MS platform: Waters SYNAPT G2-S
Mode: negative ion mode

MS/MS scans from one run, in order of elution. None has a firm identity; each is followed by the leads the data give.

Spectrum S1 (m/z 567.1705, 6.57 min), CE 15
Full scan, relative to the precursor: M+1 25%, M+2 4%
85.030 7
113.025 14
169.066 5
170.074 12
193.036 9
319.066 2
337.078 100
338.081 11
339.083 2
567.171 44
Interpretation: Ion formula probably C26H31O14-. Confidence 0.69.
Peaks: 567.171: precursor | 337.078: C12H17O11- | 193.036: C6H9O7- | 169.066: C12H9O- | 113.025: C5H5O3- | 85.030: C4H5O2-

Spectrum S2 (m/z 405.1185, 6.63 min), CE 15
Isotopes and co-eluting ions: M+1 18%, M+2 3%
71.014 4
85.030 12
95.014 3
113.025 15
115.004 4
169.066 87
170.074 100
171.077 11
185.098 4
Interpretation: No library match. Candidate ion formulas, none certain: C14H22N4O8P- 0.19.

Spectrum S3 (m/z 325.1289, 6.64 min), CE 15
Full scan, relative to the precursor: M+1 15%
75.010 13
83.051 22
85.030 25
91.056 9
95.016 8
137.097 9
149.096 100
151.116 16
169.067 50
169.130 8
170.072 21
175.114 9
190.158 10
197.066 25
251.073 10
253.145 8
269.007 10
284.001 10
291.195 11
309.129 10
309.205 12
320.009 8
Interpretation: Ion formula probably C16H21O7-. Confidence 0.81.
Peaks: 253.145: C14H21O4- | 197.066: C6H13O7- | 175.114: C12H15O- | 169.067: C12H9O- | 149.096: C10H13O- | 137.097: C9H13O- | 91.056: C7H7- | 85.030: C4H5O2- | 83.051: C5H7O- | 75.010: C2H3O3-

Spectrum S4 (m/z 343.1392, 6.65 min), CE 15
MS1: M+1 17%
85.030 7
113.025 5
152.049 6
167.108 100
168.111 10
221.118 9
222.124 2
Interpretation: C16H23O8-; most likely C16H24O8 as [M-H]-. No structure assigned. A better scan would help confirm this. Confidence 0.72.
Peaks: 221.118: C13H17O3- | 167.108: C10H15O2- | 113.025: C5H5O3- | 85.030: C4H5O2-

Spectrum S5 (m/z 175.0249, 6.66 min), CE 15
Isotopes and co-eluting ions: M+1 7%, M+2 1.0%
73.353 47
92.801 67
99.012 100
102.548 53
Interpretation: Ion formula C6H7O6-; adduct and structure open. Another ion of the same compound would help confirm this. Some main peaks are unassigned, so the spectrum may be mixed.

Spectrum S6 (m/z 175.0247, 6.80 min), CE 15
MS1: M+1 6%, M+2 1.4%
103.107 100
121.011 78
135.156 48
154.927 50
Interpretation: Ion formula C6H7O6-; adduct and structure open. Another ion of the same compound would help confirm this. Some main peaks are unassigned, so the spectrum may be mixed.

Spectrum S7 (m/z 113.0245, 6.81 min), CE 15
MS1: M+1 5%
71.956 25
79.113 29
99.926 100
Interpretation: Ion formula probably C5H5O3-. Some main peaks are unassigned, so the spectrum may be mixed.

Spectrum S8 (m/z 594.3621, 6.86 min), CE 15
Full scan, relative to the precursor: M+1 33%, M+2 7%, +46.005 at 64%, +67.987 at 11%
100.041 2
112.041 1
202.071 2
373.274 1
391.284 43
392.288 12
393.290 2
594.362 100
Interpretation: [M-H]- of C32H53NO9; a weak lead is CC(=O)NC1C(OC2CCC3(C)C(C2)CC(O)C2C3CCC3(C)C(C(C)CCC(=O)O)CCC23)OC(CO)C(O)C1O or something close to it. Likely class: Steroids and steroid derivatives. Confidence 0.52.
Peaks: 594.362: precursor | 391.284: C24H39O4- | 202.071: C8H12NO5- | 100.041: C4H6NO2-
Possible structures for C32H53NO9 [M-H]- (probability): CC(=O)NC1C(OC2CCC3(C)C(CCC4C3CC(O)C3(C)C(C(C)CCC(=O)O)CCC43)C2)OC(CO)C(O)C1O: 0.16 | CC(=O)NC1C(OC2CC3C4CCC(C(C)CCC(=O)O)C4(C)CCC3C3(C)CCC(O)CC23)OC(CO)C(O)C1O: 0.12 | CC(=O)NC1C(OC2CCC3(C)C(C2)CC(O)C2C3CCC3(C)C(C(C)CCC(=O)O)CCC23)OC(CO)C(O)C1O: 0.09 | CC(=O)NC1C(OC2CC3CC(O)CCC3(C)C3CCC4(C)C(C(C)CCC(=O)O)CCC4C23)OC(CO)C(O)C1O: 0.09 | none of these: 0.54

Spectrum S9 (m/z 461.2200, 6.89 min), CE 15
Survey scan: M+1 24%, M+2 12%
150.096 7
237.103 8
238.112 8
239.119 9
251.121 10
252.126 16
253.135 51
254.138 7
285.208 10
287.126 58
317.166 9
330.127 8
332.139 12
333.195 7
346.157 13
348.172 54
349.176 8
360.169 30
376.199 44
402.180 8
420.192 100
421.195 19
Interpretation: Ion formula probably C25H33O8-. A better scan would help confirm this. Some main peaks are unassigned, so the spectrum may be mixed.

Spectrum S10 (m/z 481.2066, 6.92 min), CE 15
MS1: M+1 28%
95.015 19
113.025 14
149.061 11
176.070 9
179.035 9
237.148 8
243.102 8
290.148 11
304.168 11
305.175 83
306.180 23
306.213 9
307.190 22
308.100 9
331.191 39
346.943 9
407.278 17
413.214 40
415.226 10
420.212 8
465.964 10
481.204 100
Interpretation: Ion formula probably C24H33O10-. Confidence 0.59.
Peaks: 481.204: precursor | 331.191: C20H27O4- | 307.190: C18H27O4- | 305.175: C18H25O4- | 243.102: C15H15O3- | 237.148: C14H21O3- | 179.035: C9H7O4- | 149.061: C9H9O2- | 113.025: C5H5O3- | 95.015: C5H3O2-

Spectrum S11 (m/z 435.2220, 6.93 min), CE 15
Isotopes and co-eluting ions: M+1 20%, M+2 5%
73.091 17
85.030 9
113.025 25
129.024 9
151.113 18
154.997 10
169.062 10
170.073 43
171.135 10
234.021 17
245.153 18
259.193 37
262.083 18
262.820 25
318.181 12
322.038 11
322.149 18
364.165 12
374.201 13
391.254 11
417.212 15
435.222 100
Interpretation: Ion formula probably C20H35O10-. Another ion of the same compound would help confirm this.

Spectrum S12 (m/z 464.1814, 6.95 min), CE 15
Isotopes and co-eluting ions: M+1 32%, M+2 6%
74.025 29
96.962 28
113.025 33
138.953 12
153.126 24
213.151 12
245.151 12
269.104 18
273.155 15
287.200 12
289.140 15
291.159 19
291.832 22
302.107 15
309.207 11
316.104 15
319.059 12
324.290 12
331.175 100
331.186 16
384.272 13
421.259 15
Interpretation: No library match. Formula: undetermined.

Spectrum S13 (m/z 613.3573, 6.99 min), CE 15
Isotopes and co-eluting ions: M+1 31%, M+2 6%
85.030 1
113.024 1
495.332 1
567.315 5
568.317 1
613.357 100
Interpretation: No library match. Formula: undetermined. Mass differences fit C2H6O to 567.315.

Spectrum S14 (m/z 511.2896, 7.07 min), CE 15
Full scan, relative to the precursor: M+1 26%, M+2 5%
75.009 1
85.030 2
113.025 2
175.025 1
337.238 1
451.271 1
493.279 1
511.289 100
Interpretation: Ion formula probably C27H43O9-. Another ion of the same compound would help confirm this. Confidence 0.70.
Peaks: 511.289: precursor | 493.279: C27H41O8- | 451.271: C25H39O7- | 337.238: C20H33O4- | 175.025: C6H7O6- | 113.025: C5H5O3- | 85.030: C4H5O2- | 75.009: C2H3O3-

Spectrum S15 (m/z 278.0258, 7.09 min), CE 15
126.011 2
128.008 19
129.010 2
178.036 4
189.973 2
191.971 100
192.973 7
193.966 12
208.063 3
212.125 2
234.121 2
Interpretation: Likely inorganic or metal-containing ion. Confidence 0.80.

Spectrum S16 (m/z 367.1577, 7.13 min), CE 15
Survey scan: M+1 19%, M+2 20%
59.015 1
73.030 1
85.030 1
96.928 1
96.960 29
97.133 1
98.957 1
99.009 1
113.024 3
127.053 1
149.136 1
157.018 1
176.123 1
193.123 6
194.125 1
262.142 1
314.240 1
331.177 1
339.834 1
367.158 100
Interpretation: [M-H]- of C19H28O5S; best candidate, uncertain: dehydroepiandrosterone sulfate, CC12CCC3C(CC=C4CC(OS(=O)(=O)O)CCC43C)C1CCC2=O. Confidence 0.63.
Peaks: 367.158: precursor | 193.123: C12H17O2- | 113.024: C5H5O3- | 96.960: HO4S- | 85.030: C4H5O2-
Possible structures for C19H28O5S [M-H]- (probability): dehydroepiandrosterone sulfate, CC12CCC3C(CC=C4CC(OS(=O)(=O)O)CCC43C)C1CCC2=O: 0.63 | CC1CC2C(CC=C3CC(OS(=O)(=O)O)CCC32C)C2CCC(=O)C12: 0.06 | none of these: 0.31

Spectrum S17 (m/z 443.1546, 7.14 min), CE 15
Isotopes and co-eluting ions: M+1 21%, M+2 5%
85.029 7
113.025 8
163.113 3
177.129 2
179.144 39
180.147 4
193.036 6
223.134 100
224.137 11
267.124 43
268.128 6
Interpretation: Ion formula probably C20H27O11-. Confidence 0.59.
Peaks: 267.124: C14H19O5- | 223.134: C13H19O3- | 193.036: C6H9O7- | 179.144: C12H19O- | 113.025: C5H5O3- | 85.029: C4H5O2-
Possible structures for C20H28O11 [M-H]- (probability): CC12CCC(C(=O)OC3OC(C(=O)O)C(O)C(O)C3O)C(CCC(=O)O)C1CCC2=O: 0.38 | none of these: 0.62

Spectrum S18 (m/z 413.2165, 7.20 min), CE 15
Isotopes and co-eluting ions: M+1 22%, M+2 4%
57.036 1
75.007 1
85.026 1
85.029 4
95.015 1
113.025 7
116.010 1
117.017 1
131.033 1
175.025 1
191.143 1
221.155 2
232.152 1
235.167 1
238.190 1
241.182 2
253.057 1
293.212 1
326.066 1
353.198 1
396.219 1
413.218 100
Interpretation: Ion formula probably C21H33O8-. Confidence 0.57.
Peaks: 413.218: precursor | 353.198: C19H29O6- | 293.212: C18H29O3- | 241.182: C14H25O3- | 221.155: C14H21O2- | 191.143: C13H19O- | 175.025: C6H7O6- | 113.025: C5H5O3- | 95.015: C5H3O2- | 85.029: C4H5O2-

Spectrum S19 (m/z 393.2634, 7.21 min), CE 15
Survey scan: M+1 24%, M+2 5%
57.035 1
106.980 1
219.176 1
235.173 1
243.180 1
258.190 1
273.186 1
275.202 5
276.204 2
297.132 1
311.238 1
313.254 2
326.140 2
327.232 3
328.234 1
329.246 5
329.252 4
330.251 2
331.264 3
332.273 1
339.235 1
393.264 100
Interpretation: [M-H]- of C23H38O5; a weak lead is Norcholic acid, CC(CC(=O)O)C1CCC2C3C(O)CC4CC(O)CCC4(C)C3CC(O)C12C or something close to it. Confidence 0.57.
Peaks: 393.264: precursor | 339.235: C23H31O2- | 331.264: C22H35O2- | 329.246: C22H33O2- | 327.232: C22H31O2- | 313.254: C22H33O- | 311.238: C22H31O- | 275.202: C18H27O2- | 273.186: C18H25O2- | 219.176: C15H23O- | 57.035: C3H5O-
Possible structures for C23H38O5 [M-H]- (probability): Norcholic acid, CC(CC(=O)O)C1CCC2C3C(O)CC4CC(O)CCC4(C)C3CC(O)C12C: 0.31 | CC12CCC(O)CC1CC(O)C1C2CC(O)C2(C)C(CCCC(=O)O)CCC12: 0.06 | CC(CCC(=O)O)C1CCC2C3C(O)CC4CC(O)CCC4C3CC(O)C12C: 0.06 | CC(CCC(=O)O)C1C(O)CC2C1CCC1C2C(O)CC2CC(O)CCC21C: 0.05 | CC(CCC(=O)O)C1CCC2C1C(O)CC1C2C(O)CC2CC(O)CCC21C: 0.05 | none of these: 0.47

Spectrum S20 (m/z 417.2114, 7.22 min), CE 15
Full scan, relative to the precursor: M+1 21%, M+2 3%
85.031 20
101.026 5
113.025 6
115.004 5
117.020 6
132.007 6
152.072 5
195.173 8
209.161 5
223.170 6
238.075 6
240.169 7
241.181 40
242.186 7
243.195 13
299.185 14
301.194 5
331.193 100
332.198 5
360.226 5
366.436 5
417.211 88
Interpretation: Ion formula C20H33O9-; adduct and structure open. A better scan would help confirm this.

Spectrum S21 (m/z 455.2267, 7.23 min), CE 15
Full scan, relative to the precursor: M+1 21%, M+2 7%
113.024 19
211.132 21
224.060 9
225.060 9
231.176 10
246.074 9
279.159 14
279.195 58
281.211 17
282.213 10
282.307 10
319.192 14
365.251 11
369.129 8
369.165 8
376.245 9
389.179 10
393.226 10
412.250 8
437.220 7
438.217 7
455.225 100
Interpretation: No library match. Formula: undetermined. Mass differences fit C6H8O6 to 279.195.

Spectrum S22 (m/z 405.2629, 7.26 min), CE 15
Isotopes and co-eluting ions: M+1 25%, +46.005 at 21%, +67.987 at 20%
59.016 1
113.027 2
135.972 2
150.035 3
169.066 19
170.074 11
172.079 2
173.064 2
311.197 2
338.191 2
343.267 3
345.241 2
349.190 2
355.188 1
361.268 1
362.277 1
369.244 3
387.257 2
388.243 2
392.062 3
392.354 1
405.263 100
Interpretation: [M-H]- of C24H38O5; best candidate, uncertain: 3-alpha-7-beta-12-keto, CC(CCC(=O)O)C1CCC2C3C(O)CC4CC(O)CCC4(C)C3CC(=O)C12C. A better scan would help confirm this. Confidence 0.54.
Peaks: 405.263: precursor | 387.257: C24H35O4- | 369.244: C24H33O3- | 343.267: C23H35O2- | 169.066: C12H9O-
Possible structures for C24H38O5 [M-H]- (probability): 3-alpha-7-beta-12-keto, CC(CCC(=O)O)C1CCC2C3C(O)CC4CC(O)CCC4(C)C3CC(=O)C12C: 0.54 | none of these: 0.46
